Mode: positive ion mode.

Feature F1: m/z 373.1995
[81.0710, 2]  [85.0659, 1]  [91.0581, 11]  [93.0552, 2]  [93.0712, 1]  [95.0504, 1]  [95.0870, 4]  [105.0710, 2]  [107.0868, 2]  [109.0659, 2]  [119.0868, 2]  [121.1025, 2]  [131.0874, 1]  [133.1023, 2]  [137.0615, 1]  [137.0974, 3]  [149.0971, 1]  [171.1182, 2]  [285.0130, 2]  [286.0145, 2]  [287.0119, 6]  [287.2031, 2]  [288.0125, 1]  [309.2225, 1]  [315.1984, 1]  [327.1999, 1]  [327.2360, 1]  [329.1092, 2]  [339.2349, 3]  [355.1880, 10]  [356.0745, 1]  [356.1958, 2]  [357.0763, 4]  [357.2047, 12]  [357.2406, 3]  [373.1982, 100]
Tentative composition C20H30NaO5+. Retention time: 218 s.

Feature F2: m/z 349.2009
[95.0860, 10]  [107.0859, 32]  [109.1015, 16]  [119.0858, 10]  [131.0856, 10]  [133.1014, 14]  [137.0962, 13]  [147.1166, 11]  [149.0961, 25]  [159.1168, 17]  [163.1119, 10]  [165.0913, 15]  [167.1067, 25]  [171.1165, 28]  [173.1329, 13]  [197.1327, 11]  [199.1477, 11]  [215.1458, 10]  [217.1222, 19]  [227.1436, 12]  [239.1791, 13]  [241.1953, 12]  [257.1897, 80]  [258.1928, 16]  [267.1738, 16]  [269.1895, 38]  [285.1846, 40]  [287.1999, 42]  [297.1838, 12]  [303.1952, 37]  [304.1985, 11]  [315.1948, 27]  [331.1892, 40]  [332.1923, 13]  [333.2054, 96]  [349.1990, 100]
Composition C20H29O5+; not identified further. Retention time: 218 s.
Peak formulas, by exact mass: 349.1990 precursor; 331.1892 C20H27O4+ (loss of H2O); 303.1952 C19H27O3+ (loss of CH2O2); 287.1999 C19H27O2+ (loss of CH2O3); 285.1846 C19H25O2+ (loss of CH2O2 + H2O); 269.1895 C19H25O+ (loss of CH4O4); 267.1738 C19H23O+ (loss of CH6O4); 257.1897 C18H25O+ (loss of C2H4O4); 241.1953 C18H25+ (loss of C2H4O5); 239.1791 C18H23+ (loss of C2H6O5); 227.1436 C16H19O+ (loss of C4H10O4); 217.1222 C14H17O2+ (loss of C6H12O3); 199.1477 C15H19+ (loss of C5H10O5); 197.1327 C15H17+ (loss of C5H12O5); 173.1329 C13H17+ (loss of C7H12O5); 171.1165 C13H15+ (loss of C7H14O5); 167.1067 C10H15O2+ (loss of C10H14O3); 165.0913 C10H13O2+ (loss of C10H16O3); 163.1119 C11H15O+ (loss of C9H14O4); 159.1168 C12H15+ (loss of C8H14O5); 149.0961 C10H13O+; 147.1166 C11H15+; 137.0962 C9H13O+; 131.0856 C10H11+; 119.0858 C9H11+; 109.1015 C8H13+; 107.0859 C8H11+; 95.0860 C7H11+

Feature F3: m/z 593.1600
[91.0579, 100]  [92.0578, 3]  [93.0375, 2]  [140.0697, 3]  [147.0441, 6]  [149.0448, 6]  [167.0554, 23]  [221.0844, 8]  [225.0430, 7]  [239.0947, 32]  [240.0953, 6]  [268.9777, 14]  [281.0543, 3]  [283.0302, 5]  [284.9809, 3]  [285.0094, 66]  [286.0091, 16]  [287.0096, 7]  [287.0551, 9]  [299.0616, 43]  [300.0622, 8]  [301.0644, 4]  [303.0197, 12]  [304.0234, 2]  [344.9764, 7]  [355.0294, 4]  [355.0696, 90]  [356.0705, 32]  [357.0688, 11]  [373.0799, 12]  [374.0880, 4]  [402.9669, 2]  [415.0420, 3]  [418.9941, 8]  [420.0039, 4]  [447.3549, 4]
Reads as siloxane background ion. Retention time: 218 s.

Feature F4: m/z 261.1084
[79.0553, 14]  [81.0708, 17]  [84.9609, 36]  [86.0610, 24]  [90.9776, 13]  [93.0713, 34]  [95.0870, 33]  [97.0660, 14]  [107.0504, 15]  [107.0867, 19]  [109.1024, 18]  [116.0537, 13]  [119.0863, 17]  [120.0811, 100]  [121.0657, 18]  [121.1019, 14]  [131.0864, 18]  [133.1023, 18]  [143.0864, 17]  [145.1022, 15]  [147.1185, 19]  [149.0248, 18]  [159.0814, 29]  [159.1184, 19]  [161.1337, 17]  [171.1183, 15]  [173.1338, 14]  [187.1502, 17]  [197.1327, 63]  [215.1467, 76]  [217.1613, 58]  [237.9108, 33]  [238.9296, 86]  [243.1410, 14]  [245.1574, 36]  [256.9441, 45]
Fragments with one fitting formula: 143.0864 C11H11+, 131.0864 C10H11+. No confident formula. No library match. Retention time: 219 s.

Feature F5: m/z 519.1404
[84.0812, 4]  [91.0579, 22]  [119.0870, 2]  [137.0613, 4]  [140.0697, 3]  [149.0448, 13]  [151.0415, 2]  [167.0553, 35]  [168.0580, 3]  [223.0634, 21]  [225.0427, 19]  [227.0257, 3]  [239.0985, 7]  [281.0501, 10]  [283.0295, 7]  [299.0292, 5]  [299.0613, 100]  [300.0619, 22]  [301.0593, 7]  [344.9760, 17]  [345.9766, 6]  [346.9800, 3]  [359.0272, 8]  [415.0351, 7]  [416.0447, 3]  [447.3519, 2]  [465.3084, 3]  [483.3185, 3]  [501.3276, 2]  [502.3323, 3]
Reads as siloxane background ion. Retention time: 219 s.

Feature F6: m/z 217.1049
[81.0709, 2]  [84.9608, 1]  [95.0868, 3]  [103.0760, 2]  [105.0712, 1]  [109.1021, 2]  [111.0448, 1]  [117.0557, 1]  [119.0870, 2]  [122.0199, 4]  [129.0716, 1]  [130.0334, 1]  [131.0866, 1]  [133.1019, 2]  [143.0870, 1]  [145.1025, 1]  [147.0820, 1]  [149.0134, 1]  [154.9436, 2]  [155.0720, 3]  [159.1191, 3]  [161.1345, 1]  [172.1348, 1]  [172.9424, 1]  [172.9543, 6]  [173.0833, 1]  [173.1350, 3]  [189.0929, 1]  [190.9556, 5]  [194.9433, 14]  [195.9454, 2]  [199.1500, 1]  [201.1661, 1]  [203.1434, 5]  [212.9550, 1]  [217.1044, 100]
Fragments with one fitting formula: 103.0760 C5H11O2+. No confident formula. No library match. Retention time: 220 s.

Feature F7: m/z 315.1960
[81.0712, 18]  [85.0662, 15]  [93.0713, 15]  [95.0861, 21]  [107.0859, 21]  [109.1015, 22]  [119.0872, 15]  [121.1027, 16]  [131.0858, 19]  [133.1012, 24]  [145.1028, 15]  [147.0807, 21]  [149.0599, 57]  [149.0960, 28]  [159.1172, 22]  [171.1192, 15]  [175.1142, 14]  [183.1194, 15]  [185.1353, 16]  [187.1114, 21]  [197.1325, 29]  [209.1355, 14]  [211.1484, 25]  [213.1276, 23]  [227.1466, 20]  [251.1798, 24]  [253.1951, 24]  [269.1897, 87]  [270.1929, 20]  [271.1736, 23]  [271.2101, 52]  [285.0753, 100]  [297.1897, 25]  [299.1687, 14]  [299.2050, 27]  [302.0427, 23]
Mass differences fit CH2O2 to 269.1897, CH2O2 + H2O to 251.1798. Fragments with one fitting formula: 159.1172 C12H15+, 131.0858 C10H11+, 109.1015 C8H13+, 107.0859 C8H11+, 95.0861 C7H11+. No confident formula. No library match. Retention time: 220 s.

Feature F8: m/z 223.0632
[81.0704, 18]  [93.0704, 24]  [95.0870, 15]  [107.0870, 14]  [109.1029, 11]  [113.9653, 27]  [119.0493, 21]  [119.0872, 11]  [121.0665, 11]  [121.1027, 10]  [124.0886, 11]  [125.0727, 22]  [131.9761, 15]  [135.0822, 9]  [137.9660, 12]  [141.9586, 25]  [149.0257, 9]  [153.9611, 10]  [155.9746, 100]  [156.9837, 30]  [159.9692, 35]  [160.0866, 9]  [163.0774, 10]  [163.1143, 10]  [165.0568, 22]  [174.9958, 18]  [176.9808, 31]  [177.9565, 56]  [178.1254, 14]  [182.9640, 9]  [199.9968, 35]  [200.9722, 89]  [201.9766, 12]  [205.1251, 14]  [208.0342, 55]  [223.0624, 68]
Fragments with one fitting formula: 160.0866 C9H10N3+, 93.0704 C7H9+, 81.0704 C6H9+. No confident formula. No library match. Retention time: 222 s.

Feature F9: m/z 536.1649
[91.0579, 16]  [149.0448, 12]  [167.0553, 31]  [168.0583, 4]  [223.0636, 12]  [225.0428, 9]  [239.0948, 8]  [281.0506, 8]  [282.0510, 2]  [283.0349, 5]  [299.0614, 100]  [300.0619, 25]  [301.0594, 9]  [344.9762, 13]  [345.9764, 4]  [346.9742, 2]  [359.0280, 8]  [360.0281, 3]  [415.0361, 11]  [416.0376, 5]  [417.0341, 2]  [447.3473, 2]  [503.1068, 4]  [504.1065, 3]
Reads as siloxane background ion. Retention time: 223 s.

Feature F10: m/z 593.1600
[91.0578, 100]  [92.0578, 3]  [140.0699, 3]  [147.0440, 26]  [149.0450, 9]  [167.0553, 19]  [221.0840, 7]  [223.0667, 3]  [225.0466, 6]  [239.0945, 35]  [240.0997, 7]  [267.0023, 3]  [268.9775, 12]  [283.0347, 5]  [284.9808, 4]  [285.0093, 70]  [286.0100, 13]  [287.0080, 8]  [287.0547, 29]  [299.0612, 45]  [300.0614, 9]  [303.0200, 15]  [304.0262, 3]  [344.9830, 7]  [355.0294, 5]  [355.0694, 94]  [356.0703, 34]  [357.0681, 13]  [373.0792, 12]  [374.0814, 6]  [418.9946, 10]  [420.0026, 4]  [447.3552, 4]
Reads as siloxane background ion. Retention time: 224 s.

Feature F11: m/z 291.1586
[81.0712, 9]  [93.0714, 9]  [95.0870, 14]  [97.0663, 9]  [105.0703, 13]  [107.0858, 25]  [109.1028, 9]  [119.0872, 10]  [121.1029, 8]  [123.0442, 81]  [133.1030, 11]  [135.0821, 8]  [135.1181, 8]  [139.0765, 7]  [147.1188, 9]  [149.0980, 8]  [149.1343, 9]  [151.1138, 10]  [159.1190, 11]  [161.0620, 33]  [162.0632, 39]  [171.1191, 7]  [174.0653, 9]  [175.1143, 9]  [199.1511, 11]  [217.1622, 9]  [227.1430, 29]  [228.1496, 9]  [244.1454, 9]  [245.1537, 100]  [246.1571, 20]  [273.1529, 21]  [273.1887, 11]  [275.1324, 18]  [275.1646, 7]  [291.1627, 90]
Mass differences fit CH2O2 to 245.1537, CH2O2 + H2O to 227.1430. Fragments with one fitting formula: 123.0442 C7H7O2+, 107.0858 C8H11+, 105.0703 C8H9+. No confident formula. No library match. Retention time: 225 s.

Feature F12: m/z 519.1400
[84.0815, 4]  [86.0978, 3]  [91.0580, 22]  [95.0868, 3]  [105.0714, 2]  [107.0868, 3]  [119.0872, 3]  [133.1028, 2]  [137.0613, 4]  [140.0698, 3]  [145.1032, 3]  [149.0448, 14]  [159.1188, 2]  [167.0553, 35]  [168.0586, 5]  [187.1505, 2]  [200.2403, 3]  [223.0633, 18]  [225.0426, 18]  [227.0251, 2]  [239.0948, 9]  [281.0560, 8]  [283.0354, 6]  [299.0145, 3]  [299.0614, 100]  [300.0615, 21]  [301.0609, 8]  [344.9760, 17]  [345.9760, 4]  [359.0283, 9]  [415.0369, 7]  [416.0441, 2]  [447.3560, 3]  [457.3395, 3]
Reads as siloxane background ion. Retention time: 225 s.

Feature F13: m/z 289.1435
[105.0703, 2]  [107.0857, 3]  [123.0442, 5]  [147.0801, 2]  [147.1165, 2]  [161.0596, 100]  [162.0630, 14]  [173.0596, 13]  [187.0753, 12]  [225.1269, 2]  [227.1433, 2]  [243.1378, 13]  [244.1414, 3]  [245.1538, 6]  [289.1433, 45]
Tentatively CC1(C(=O)O)CCCC2(C)c3ccc(O)cc3C(=O)CC12 (C17H20O4, [M+H]+). Class: Prenol lipids. Retention time: 225 s.
Peak formulas, by exact mass: 289.1433 precursor; 245.1538 C16H21O2+ (loss of CO2); 243.1378 C16H19O2+ (loss of CH2O2); 187.0753 C12H11O2+ (loss of C5H10O2); 173.0596 C11H9O2+ (loss of C6H12O2); 161.0596 C10H9O2+ (loss of C7H12O2); 123.0442 C7H7O2+ (loss of C10H14O2)
Ranked candidates for C17H20O4 [M+H]+: CC1(C(=O)O)CCCC2(C)c3ccc(O)cc3C(=O)CC12, p=64%; CC1(C(=O)O)CCCC2(C)c3cc(O)ccc3C(=O)CC12 (in silico), p=3%; none of these, p=33%

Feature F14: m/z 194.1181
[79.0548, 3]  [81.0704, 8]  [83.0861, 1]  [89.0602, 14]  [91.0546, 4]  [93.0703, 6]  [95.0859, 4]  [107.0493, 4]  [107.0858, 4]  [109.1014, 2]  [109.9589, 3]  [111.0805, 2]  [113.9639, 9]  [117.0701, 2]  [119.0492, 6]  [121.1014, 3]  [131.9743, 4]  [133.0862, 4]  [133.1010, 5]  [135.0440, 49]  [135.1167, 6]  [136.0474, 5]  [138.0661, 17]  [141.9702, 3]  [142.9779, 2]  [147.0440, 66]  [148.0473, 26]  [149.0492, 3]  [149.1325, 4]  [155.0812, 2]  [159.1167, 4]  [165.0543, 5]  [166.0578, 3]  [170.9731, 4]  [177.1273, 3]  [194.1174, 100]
Tentative composition C11H16NO2+. A better scan would help confirm this. Retention time: 227 s.

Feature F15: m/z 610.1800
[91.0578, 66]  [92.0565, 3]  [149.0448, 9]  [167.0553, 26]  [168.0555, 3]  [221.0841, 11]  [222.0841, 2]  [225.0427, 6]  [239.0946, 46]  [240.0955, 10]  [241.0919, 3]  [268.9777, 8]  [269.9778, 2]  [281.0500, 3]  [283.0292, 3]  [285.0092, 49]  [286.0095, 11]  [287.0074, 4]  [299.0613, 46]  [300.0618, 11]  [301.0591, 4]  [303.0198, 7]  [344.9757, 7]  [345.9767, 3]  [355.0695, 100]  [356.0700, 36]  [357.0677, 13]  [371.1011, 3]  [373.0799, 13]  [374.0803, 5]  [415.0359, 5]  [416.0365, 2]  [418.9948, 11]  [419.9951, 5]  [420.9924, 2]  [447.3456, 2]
Reads as siloxane background ion. Retention time: 228 s.

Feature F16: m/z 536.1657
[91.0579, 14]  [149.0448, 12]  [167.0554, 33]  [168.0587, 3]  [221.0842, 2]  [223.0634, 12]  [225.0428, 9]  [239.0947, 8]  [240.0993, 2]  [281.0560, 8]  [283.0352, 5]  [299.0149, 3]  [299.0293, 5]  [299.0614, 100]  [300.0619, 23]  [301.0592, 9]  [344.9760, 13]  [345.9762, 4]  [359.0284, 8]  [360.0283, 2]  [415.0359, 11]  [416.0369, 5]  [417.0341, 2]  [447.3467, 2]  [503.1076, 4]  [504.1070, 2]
Reads as siloxane background ion. Retention time: 229 s.

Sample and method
Organism listed for the study: Homo sapiens
MS platform: Q Exactive
Preparation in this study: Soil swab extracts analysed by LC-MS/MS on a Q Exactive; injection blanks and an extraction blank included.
Treatment: corpse decomposition
Setting: pine forest
Health: pre rupture
Material: soil beneath corpse left hip
Time: 0 days since placement
Title: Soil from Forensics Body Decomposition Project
